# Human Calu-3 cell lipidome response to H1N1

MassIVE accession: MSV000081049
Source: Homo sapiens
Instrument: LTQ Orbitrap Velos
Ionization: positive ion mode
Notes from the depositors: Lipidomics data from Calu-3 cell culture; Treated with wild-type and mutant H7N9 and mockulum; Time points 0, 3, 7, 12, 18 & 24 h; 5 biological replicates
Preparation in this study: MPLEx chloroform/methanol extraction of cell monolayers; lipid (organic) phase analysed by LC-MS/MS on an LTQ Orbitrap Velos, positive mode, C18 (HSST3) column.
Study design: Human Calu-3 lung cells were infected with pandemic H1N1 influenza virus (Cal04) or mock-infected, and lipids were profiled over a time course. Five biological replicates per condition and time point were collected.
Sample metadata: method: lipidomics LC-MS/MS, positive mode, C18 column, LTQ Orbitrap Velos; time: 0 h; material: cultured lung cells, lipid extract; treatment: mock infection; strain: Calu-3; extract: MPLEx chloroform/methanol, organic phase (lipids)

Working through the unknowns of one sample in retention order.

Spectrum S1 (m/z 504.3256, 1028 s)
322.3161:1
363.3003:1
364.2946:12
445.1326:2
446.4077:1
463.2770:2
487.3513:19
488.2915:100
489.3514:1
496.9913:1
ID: Tentative composition C29H47NO4P+. A better scan would help confirm this.
Annotated peaks: 488.2915: C28H43NO4P+ (loss of CH4)

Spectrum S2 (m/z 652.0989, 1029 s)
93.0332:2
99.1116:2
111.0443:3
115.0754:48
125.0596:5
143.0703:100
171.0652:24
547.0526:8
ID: Small ions: 143.0703 C7H11O3+, 115.0754 C6H11O2+. Formula: undetermined. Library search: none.

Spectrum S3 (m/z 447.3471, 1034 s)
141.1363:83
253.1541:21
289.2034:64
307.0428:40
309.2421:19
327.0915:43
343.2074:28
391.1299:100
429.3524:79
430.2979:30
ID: Tentative composition C28H47O4+. Some main peaks are unassigned, so the spectrum may be mixed.

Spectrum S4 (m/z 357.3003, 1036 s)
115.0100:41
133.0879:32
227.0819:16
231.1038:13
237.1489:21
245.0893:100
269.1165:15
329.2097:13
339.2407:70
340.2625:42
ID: Tentative composition C21H41O4+. A better scan would help confirm this.

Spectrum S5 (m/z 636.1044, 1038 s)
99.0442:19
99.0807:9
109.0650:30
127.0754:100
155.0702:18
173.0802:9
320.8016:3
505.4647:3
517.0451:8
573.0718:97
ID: Tentative formulas, best first: C23H26NO20+ 0.62. Assuming C23H26NO20+: fragments: 573.0718 C22H21O18+, 517.0451 C19H17O17+, 173.0802 C8H13O4+, 155.0702 C8H11O3+, 127.0754 C7H11O2+, 109.0650 C7H9O+, 99.0807 C6H11O+, 99.0442 C5H7O2+. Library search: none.

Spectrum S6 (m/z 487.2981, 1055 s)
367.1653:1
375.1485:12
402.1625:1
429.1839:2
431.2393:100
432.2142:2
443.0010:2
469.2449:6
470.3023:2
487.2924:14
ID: Ion formula C29H44O4P+; adduct and structure open. A better scan would help confirm this. Some main peaks are unassigned, so the spectrum may be mixed.

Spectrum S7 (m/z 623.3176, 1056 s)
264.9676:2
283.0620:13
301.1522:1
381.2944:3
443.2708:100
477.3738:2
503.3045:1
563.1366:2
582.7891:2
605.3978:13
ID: Tentatively the lipid LPI 18:0 (C27H53O12P, [M+Na]+). A better scan would help confirm this.

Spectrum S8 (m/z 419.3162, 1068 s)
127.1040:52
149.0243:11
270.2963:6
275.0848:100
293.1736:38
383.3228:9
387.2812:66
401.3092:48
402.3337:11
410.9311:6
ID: Tentative composition C26H43O4+. Some main peaks are unassigned, so the spectrum may be mixed.

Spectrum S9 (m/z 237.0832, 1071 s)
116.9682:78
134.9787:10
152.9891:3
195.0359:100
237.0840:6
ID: Likely calcium adduct ion: CaC8H21O3S+.

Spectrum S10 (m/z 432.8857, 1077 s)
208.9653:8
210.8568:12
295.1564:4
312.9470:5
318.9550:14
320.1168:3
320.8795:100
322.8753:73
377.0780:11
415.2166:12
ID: Reads as inorganic or metal-containing ion. A better scan would help confirm this.

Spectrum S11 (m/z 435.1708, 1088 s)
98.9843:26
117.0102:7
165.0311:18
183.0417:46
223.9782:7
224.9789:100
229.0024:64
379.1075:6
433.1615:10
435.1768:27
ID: Tentative composition C19H33O7P2+. A better scan would help confirm this.

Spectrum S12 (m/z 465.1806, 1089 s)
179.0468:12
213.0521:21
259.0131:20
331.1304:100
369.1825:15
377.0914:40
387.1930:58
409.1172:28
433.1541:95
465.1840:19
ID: Neutral losses: CH4O to 433.1541, C4H8 to 409.1172. Tentative formulas, best first: C20H35O8P2+ 0.61. The first would be C20H34O8P2 as [M+H]+. Assuming C20H35O8P2+: assigned ions: 433.1541 C19H31O7P2+, 409.1172 C16H27O8P2+, 377.0914 C15H23O7P2+, 369.1825 C19H30O5P+, 259.0131 C6H13O7P2+, 179.0468 C6H12O4P+. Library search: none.

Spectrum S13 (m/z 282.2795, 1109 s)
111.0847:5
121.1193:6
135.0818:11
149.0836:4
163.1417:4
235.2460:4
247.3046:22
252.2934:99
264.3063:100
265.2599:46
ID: Tentative composition C18H36NO+.

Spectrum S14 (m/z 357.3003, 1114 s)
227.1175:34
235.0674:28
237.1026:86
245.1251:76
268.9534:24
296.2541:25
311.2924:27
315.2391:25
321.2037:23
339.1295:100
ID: Tentative composition C21H41O4+. A better scan would help confirm this.

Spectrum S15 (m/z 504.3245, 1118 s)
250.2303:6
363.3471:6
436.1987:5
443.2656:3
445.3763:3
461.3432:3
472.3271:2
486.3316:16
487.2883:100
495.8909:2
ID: Tentative composition C29H47NO4P+. This ion alone may not settle the call.

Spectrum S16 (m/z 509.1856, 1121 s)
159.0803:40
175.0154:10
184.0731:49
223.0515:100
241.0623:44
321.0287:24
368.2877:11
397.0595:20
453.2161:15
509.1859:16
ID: Formula: undetermined. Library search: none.

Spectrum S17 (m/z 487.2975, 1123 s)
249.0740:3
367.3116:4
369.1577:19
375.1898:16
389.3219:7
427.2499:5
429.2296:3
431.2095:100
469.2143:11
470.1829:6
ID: Ion formula C29H44O4P+; adduct and structure open. A better scan would help confirm this. Some main peaks are unassigned, so the spectrum may be mixed.

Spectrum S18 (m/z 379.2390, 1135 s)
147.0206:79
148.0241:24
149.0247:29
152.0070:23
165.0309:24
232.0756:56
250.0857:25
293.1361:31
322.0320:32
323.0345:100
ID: Ion formula C24H31N2O2+; adduct and structure open. A better scan would help confirm this. Some main peaks are unassigned, so the spectrum may be mixed.

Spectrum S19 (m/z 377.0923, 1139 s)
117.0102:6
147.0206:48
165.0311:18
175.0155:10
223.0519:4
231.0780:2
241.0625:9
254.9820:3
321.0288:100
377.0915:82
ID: Reads as metal adduct ion.

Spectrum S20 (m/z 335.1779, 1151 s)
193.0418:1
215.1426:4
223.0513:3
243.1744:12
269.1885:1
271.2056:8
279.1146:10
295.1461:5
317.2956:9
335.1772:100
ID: Neutral losses: C4H8 to 279.1146. Formula: undetermined. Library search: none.

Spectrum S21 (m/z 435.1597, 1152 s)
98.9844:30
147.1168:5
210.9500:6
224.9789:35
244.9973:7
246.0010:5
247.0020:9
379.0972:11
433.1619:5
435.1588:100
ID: Neutral losses: C4H8 to 379.0972. Small ions: 147.1168 C11H15+. Formula: undetermined. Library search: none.

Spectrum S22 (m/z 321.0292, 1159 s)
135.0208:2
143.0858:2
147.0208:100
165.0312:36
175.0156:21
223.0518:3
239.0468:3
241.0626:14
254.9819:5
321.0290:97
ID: Reads as metal adduct ion.

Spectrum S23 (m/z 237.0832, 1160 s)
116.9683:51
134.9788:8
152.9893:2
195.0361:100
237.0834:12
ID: Likely calcium adduct ion: CaC8H21O3S+.

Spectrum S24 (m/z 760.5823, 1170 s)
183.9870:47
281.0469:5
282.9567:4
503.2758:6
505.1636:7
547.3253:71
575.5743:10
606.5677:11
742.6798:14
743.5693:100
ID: Tentative composition C42H83NO8P+. A better scan would help confirm this.

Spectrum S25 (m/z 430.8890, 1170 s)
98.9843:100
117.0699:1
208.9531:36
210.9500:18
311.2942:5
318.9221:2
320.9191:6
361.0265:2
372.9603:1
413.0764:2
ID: Reads as inorganic or metal-containing ion.

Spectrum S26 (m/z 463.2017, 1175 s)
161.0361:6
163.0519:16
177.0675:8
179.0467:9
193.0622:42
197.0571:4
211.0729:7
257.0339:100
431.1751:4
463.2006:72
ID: Tentative formulas, best first: C21H37O7P2+ 0.37. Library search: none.

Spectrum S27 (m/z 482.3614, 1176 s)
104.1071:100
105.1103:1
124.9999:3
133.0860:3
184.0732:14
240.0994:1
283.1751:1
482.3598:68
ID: Probably LPC O-16:0, C24H52NO6P, as [M+H]+.
Annotated peaks: 104.1071: C5H14NO+; 184.0732: C5H15NO4P+; 482.3598: C24H53NO6P+ (precursor)

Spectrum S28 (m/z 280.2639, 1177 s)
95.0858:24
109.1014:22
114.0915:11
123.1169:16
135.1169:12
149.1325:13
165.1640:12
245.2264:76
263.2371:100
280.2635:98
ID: Probably FA 18:2 amide, C18H33NO, as [M+H]+.
Annotated peaks: 95.0858: C7H11+; 109.1014: C8H13+; 114.0915: C6H12NO+; 123.1169: C9H15+; 135.1169: C10H15+; 149.1325: C11H17+; 165.1640: C12H21+; 245.2264: C18H29+ (loss of H2O + NH3); 263.2371: C18H31O+ (loss of NH3); 280.2635: C18H34NO+ (precursor)

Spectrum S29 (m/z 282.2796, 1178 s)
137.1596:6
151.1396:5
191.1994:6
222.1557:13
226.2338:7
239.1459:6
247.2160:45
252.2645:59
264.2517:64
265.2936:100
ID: Tentative composition C18H36NO+.

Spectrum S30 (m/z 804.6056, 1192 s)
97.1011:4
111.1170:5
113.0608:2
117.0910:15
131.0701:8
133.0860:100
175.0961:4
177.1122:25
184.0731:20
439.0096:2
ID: Tentatively CCCCCCCCCCCCCCOCCOCCOCCOCCOCCOCCOCCOCCOCCOCCOCCOCCOCCO or a related isomer (C40H82O14, [M+NH4]+). Class: Organooxygen compounds.
Annotated peaks: 97.1011: C7H13+; 111.1170: C8H15+; 117.0910: C6H13O2+; 131.0701: C6H11O3+; 133.0860: C6H13O3+; 175.0961: C8H15O4+; 177.1122: C8H17O4+; 184.0731: C9H12O4+•
Ranked candidates for C40H82O14 [M+NH4]+: CCCCCCCCCCCCCCOCCOCCOCCOCCOCCOCCOCCOCCOCCOCCOCCOCCOCCO (0.51); none of these (0.49)
